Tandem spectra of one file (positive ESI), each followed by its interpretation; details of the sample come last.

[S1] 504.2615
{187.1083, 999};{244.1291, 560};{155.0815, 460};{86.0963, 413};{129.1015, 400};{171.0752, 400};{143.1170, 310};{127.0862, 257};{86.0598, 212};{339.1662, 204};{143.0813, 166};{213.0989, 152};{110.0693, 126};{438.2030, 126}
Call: Fragments with one fitting formula: 86.0963 C5H12N+, 86.0598 C4H8NO+. RT = 142 s

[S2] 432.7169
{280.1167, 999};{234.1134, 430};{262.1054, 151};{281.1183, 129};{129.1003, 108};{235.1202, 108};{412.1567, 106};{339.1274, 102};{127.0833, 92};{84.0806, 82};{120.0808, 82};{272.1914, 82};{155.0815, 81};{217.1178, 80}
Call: Fragments with one fitting formula: 120.0808 C8H10N+, 84.0806 C5H10N+. RT = 107 s

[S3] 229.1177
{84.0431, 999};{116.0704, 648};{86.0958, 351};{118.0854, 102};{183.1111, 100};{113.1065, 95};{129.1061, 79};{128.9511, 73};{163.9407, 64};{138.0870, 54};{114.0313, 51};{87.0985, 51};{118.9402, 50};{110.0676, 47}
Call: C10H17N2O4+; most likely C10H16N2O4 as [M+H]+. No structure assigned. Class: Carboxylic acids and derivatives. RT = 133 s.
Assigned peaks: 84.0431 C4H6NO+ | 86.0958 C5H12N+ | 113.1065 C6H13N2+ | 116.0704 C5H10NO2+ | 118.0854 C5H12NO2+ | 183.1111 C9H15N2O2+ loss of CH2O2

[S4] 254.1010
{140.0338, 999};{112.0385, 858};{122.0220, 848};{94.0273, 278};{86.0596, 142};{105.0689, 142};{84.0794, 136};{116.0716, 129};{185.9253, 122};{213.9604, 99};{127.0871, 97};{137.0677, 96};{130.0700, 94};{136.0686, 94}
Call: Best ion formula, uncertain: C12H16NO5+. RT = 118 s.
Assigned peaks: 84.0794 C5H10N+ | 86.0596 C4H8NO+ | 94.0273 C5H4NO+ | 105.0689 C8H9+ | 112.0385 C5H6NO2+ | 122.0220 C6H4NO2+ | 140.0338 C6H6NO3+

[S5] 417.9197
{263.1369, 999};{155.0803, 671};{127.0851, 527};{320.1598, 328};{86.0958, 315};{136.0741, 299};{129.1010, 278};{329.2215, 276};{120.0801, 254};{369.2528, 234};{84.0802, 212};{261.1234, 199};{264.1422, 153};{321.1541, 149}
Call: Fragments with one fitting formula: 120.0801 C8H10N+, 86.0958 C5H12N+, 84.0802 C5H10N+. RT = 154 s

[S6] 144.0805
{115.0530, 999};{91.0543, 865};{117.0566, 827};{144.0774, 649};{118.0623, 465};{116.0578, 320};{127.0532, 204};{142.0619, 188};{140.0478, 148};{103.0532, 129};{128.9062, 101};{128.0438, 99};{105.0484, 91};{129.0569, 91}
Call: Losses from the precursor: NH3 to 127.0532. Tentative formulas, best first: C10H10N+ 0.95. If C10H10N+: peaks explained: 127.0532 C10H7+, 115.0530 C9H7+, 103.0532 C8H7+, 91.0543 C7H7+. RT = 128 s

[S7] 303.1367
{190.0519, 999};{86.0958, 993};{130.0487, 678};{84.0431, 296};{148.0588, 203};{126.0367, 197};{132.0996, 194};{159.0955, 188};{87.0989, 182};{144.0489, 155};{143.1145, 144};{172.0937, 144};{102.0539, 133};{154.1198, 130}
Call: C13H23N2O4S+; most likely C13H22N2O4S as [M+H]+. No structure assigned. Class: Carboxylic acids and derivatives. RT = 155 s.
Assigned peaks: 84.0431 C4H6NO+ | 86.0958 C5H12N+ | 102.0539 C4H8NO2+ | 126.0367 C6H8NS+ | 130.0487 C5H8NO3+ | 148.0588 C5H10NO4+ | 159.0955 C7H15N2S+ | 190.0519 C7H12NO3S+

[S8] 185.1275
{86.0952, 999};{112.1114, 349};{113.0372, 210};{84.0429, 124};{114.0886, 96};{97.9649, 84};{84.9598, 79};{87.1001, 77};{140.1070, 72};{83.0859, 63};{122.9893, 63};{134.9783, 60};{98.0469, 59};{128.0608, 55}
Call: Best ion formula, uncertain: C9H17N2O2+. RT = 147 s.
Assigned peaks: 83.0859 C6H11+ | 84.0429 C4H6NO+ | 86.0952 C5H12N+ loss of C4H5NO2 | 112.1114 C7H14N+ loss of C2H3NO2 | 140.1070 C8H14NO+ loss of CH3NO

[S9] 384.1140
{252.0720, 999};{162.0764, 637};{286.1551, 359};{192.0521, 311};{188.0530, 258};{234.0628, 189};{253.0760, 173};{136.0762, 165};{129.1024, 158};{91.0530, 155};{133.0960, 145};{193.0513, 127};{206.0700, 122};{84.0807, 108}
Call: [M+H]+ of C14H17N5O8, probably S-N6-succinyladenosine, O=C(O)CC(Nc1ncnc2c1ncn2C1OC(CO)C(O)C1O)C(=O)O. RT = 109 s.
Candidates for C14H17N5O8 [M+H]+, with the chance of each: 82% S-N6-succinyladenosine, O=C(O)CC(Nc1ncnc2c1ncn2C1OC(CO)C(O)C1O)C(=O)O | 18% other
Assigned peaks: 84.0807 C5H10N+ | 91.0530 C7H7+ | 129.1024 C6H13N2O+ | 133.0960 C5H13N2O2+ | 136.0762 C8H10NO+ | 188.0530 C5H8N4O4+• | 206.0700 C13H8N3+ | 252.0720 C9H10N5O4+ (piece *n1cnc2c(NC(CC(=O)O)C(=O)O)ncnc21)

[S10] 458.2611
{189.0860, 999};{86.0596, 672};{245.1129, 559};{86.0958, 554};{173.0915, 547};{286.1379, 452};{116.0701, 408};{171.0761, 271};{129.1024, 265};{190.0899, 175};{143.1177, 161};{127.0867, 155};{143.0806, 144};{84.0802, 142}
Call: C20H36N5O7+; most likely C20H35N5O7 as [M+H]+. No structure assigned. Class: Carboxylic acids and derivatives. A better scan would help confirm this. RT = 141 s.
Assigned peaks: 84.0802 C5H10N+ | 86.0596 C4H8NO+ | 86.0958 C5H12N+ | 116.0701 C5H10NO2+ | 127.0867 C6H11N2O+ | 129.1024 C6H13N2O+ | 143.0806 C6H11N2O2+ | 143.1177 C7H15N2O+ | 171.0761 C7H11N2O3+ | 173.0915 C7H13N2O3+ | 189.0860 C7H13N2O4+ | 245.1129 C10H17N2O5+ | 286.1379 C12H20N3O5+

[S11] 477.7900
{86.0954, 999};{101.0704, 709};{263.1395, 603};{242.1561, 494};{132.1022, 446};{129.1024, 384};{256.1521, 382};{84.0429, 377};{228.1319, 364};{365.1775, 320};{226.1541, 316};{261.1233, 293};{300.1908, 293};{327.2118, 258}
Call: Fragments with one fitting formula: 132.1022 C6H14NO2+, 129.1024 C6H13N2O+, 101.0704 C4H9N2O+, 86.0954 C5H12N+. RT = 150 s

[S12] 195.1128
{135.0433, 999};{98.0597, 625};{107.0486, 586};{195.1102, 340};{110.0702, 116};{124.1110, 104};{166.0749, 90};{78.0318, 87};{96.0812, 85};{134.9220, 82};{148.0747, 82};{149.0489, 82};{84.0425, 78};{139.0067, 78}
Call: Best ion formula, uncertain: C10H15N2O2+. RT = 132 s.
Assigned peaks: 96.0812 C6H10N+ loss of C4H5NO2 | 98.0597 C5H8NO+ loss of C5H7NO | 107.0486 C7H7O+ loss of C3H8N2O | 124.1110 C8H14N+ loss of C2HNO2 | 135.0433 C8H7O2+ loss of C2H8N2 | 148.0747 C9H10NO+ loss of CH5NO | 195.1102 precursor

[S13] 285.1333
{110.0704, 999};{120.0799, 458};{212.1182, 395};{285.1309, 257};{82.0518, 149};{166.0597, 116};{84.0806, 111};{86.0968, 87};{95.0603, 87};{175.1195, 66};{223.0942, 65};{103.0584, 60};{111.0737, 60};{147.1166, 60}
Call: Tentatively CYCLO(-HIS-PHE), O=C1NC(Cc2cnc[nH]2)C(=O)NC1Cc1ccccc1 or a related isomer (C15H16N4O2, [M+H]+). RT = 115 s.
Candidates for C15H16N4O2 [M+H]+, with the chance of each: 58% CYCLO(-HIS-PHE), O=C1NC(Cc2cnc[nH]2)C(=O)NC1Cc1ccccc1 | 42% other
Assigned peaks: 84.0806 C5H10N+ | 86.0968 C5H12N+ | 95.0603 C5H7N2+ | 110.0704 C5H8N3+ | 120.0799 C8H10N+ | 147.1166 C11H15+ | 166.0597 C7H8N3O2+ | 212.1182 C13H14N3+ loss of C2H3NO2 | 285.1309 precursor

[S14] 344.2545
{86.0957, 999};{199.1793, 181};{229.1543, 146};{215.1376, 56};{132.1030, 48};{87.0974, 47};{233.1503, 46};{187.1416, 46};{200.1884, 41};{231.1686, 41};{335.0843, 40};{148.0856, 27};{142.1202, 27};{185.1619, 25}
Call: C17H34N3O4+; most likely C17H33N3O4 as [M+H]+. No structure assigned. RT = 153 s.
Candidates for C17H33N3O4 [M+H]+, with the chance of each: 8% Leu-Leu-Val, CC(C)CC(N)C(=O)NC(CC(C)C)C(=O)NC(C(=O)O)C(C)C | 4% Ile-Leu-Val, CCC(C)C(N)C(=O)NC(CC(C)C)C(=O)NC(C(=O)O)C(C)C | 88% other
Assigned peaks: 86.0957 C5H12N+ | 199.1793 C11H23N2O+ | 215.1376 C10H19N2O3+ | 229.1543 C11H21N2O3+ | 231.1686 C11H23N2O3+ | 233.1503 C10H21N2O4+

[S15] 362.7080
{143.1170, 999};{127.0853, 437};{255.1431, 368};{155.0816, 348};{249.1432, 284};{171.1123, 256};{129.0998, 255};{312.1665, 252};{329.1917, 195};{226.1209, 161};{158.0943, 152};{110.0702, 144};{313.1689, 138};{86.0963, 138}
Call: Fragments with one fitting formula: 86.0963 C5H12N+. RT = 134 s

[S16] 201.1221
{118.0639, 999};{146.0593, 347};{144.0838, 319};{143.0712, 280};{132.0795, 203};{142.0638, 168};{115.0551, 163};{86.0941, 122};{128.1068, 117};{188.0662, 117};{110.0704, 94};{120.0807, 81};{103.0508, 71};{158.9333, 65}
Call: Best ion formula, uncertain: C9H17N2O3+. A better scan would help confirm this. RT = 126 s

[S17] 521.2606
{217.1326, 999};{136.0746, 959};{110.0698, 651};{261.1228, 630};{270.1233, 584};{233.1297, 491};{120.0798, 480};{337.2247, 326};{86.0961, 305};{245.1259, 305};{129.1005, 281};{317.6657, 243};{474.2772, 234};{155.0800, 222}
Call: Fragments with one fitting formula: 120.0798 C8H10N+, 86.0961 C5H12N+. RT = 151 s

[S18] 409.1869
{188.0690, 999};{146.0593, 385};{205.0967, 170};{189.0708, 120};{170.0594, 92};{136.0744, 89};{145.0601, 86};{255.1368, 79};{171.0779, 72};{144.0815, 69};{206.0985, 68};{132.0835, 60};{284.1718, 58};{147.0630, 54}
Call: C22H25N4O4+; most likely C22H24N4O4 as [M+H]+. No structure assigned. RT = 124 s.
Assigned peaks: 136.0744 C8H10NO+ | 145.0601 C5H9N2O3+ | 146.0593 C9H8NO+ | 170.0594 C11H8NO+ | 188.0690 C11H10NO2+ | 205.0967 C11H13N2O2+ | 255.1368 C17H19O2+

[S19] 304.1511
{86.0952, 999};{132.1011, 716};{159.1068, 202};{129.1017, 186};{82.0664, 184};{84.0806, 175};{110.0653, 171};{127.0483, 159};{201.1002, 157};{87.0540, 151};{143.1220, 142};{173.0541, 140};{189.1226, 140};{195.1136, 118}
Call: Ion formula C12H22N3O6+; adduct and structure open. A better scan would help confirm this. RT = 112 s.
Candidates for C12H21N3O6 [M+H]+, with the chance of each: 12% Asp-Gly-Leu, CC(C)CC(NC(=O)CNC(=O)C(N)CC(=O)O)C(=O)O | 8% Gly-Asp-Leu, CC(C)CC(NC(=O)C(CC(=O)O)NC(=O)CN)C(=O)O | 7% Asp-Gly-Ile, CCC(C)C(NC(=O)CNC(=O)C(N)CC(=O)O)C(=O)O | 6% Gly-Asp-Ile, CCC(C)C(NC(=O)C(CC(=O)O)NC(=O)CN)C(=O)O | 67% other
Assigned peaks: 84.0806 C5H10N+ | 86.0952 C5H12N+ | 87.0540 C3H7N2O+ | 129.1017 C6H13N2O+ | 132.1011 C6H14NO2+ | 173.0541 C6H9N2O4+ | 189.1226 C8H17N2O3+

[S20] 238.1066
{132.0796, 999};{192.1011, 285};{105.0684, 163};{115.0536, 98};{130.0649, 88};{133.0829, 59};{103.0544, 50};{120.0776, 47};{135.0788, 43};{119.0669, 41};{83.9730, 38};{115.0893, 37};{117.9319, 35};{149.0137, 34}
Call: Tentatively 2-[(2-methoxyacetyl)amino]-3-phenylpropanoic acid, COCC(=O)NC(Cc1ccccc1)C(=O)O or a related isomer (C12H15NO4, [M+H]+). Class: Carboxylic acids and derivatives. RT = 128 s.
Candidates for C12H15NO4 [M+H]+, with the chance of each: 34% 2-[(2-methoxyacetyl)amino]-3-phenylpropanoic acid, COCC(=O)NC(Cc1ccccc1)C(=O)O | 5% N-lactoyl-phenylalanine, CC(O)C(=O)NC(Cc1ccccc1)C(=O)O | 61% other
Assigned peaks: 103.0544 C8H7+ | 105.0684 C8H9+ | 115.0536 C9H7+ | 130.0649 C9H8N+ | 132.0796 C9H10N+ | 135.0788 C9H11O+ | 192.1011 C11H14NO2+ loss of CH2O2

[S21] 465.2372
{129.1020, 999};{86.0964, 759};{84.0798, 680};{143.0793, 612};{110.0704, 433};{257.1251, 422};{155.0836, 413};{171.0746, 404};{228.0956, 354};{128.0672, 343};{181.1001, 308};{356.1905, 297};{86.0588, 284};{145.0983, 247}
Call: Fragments with one fitting formula: 86.0964 C5H12N+, 86.0588 C4H8NO+, 84.0798 C5H10N+. RT = 133 s

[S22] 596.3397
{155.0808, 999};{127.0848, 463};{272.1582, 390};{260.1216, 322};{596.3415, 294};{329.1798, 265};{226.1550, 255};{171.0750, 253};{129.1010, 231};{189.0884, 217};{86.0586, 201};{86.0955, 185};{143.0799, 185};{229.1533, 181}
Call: Best ion formula, uncertain: C27H46N7O8+. RT = 148 s.
Assigned peaks: 86.0955 C5H12N+ | 129.1010 C6H13N2O+ | 143.0799 C6H11N2O2+ | 155.0808 C7H11N2O2+ | 171.0750 C7H11N2O3+ | 189.0884 C8H9N6+ | 226.1550 C11H20N3O2+ | 229.1533 C11H21N2O3+ | 272.1582 C12H22N3O4+ | 329.1798 C14H25N4O5+ | 596.3415 precursor

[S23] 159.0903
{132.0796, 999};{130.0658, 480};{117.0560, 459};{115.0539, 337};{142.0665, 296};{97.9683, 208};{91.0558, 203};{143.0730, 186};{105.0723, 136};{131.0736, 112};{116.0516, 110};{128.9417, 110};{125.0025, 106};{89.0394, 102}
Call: C10H11N2+; most likely C10H10N2 as [M+H]+. No structure assigned. A better scan would help confirm this. RT = 122 s.
Candidates for C10H10N2 [M+H]+, with the chance of each: 23% 1,2,3,4-tetrahydropyrrolo[2,3-b]indole, c1ccc2c3c([nH]c2c1)NCC3 | 6% 4-(1H-pyridin-4-ylidene)-1H-pyridine, C1=CC(=C2C=CNC=C2)C=CN1 | 4% 3-(aziridin-2-yl)-1H-indole, c1ccc2c(C3CN3)c[nH]c2c1 | 4% 1,2,3,4-tetrahydropyrrolo[3,4-b]indole, c1ccc2c3c([nH]c2c1)CNC3 | 3% 2-(1H-indol-3-yl)ethanimine, N=CCc1c[nH]c2ccccc12 | 60% other
Assigned peaks: 115.0539 C9H7+ loss of CH4N2 | 117.0560 C8H7N+• | 131.0736 C9H9N+• | 132.0796 C9H10N+ loss of HCN | 143.0730 C10H9N+•

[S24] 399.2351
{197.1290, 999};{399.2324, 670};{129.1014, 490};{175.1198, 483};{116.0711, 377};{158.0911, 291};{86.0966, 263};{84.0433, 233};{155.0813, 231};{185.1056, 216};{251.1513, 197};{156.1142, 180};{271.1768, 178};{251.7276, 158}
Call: [M+H]+ of C17H30N6O5; probably Pyroglutamylisoleucylarginine, CCC(C)C(NC(=O)C1CCC(=O)N1)C(=O)NC(CCCN=C(N)N)C(=O)O or a near isomer. A better scan would help confirm this. RT = 118 s.
Candidates for C17H30N6O5 [M+H]+, with the chance of each: 21% CC(C)CC(NC(=O)C1CCC(=O)N1)C(=O)NC(CCCN=C(N)N)C(=O)O | 17% Pyroglutamylisoleucylarginine, CCC(C)C(NC(=O)C1CCC(=O)N1)C(=O)NC(CCCN=C(N)N)C(=O)O | 62% other
Assigned peaks: 84.0433 C4H6NO+ | 86.0966 C5H12N+ | 116.0711 C5H10NO2+ | 129.1014 C6H13N2O+ | 155.0813 C7H11N2O2+ | 158.0911 C6H12N3O2+ | 185.1056 C12H13N2+ | 197.1290 C10H17N2O2+ | 251.1513 C14H21NO3+• | 399.2324 precursor

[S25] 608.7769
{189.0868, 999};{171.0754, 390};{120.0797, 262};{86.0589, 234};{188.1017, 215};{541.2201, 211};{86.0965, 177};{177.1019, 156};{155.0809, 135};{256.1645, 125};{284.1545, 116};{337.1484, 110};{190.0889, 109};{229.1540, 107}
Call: Fragments with one fitting formula: 120.0797 C8H10N+, 86.0965 C5H12N+, 86.0589 C4H8NO+. RT = 151 s

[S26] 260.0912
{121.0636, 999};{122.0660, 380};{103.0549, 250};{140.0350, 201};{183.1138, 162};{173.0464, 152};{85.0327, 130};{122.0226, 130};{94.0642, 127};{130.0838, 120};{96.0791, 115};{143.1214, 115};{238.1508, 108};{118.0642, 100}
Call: C14H14NO4+; most likely C14H13NO4 as [M+H]+. No structure assigned. RT = 112 s.
Assigned peaks: 94.0642 C6H8N+ | 103.0549 C8H7+ | 118.0642 C8H8N+ | 121.0636 C8H9O+ | 122.0226 C6H4NO2+ | 173.0464 C10H7NO2+•

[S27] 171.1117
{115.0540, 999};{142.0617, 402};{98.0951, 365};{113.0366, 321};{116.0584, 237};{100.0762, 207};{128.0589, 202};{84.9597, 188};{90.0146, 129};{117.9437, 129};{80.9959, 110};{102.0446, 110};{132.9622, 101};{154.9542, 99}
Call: Ion formula C8H15N2O2+; adduct and structure open. A better scan would help confirm this. Some main peaks are unassigned, so the spectrum may be mixed. RT = 123 s

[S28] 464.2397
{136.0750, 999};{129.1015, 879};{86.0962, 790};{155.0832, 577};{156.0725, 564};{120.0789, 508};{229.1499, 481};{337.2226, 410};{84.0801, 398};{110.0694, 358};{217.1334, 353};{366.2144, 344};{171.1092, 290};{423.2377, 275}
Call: Fragments with one fitting formula: 86.0962 C5H12N+, 84.0801 C5H10N+. RT = 154 s

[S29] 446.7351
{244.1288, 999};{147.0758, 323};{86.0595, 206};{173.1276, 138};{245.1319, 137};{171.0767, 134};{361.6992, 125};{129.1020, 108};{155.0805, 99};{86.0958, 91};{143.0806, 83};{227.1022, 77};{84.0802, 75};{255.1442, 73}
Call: Fragments with one fitting formula: 143.0806 C6H11N2O2+, 86.0958 C5H12N+, 86.0595 C4H8NO+, 84.0802 C5H10N+. RT = 135 s

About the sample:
Sample origin: Cutibacterium acnes
Acquired on: maXis
Study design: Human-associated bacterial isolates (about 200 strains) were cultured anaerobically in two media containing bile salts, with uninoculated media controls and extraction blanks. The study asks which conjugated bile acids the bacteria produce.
Sample metadata: medium: fecal culture medium with bile salts; method: polar C18 reverse phase, positive ESI, maXis Q-ToF; extract: methanol; strain: Propionibacterium acnes HL082PA2; time: 72 h anaerobic incubation; material: bacterial culture
Data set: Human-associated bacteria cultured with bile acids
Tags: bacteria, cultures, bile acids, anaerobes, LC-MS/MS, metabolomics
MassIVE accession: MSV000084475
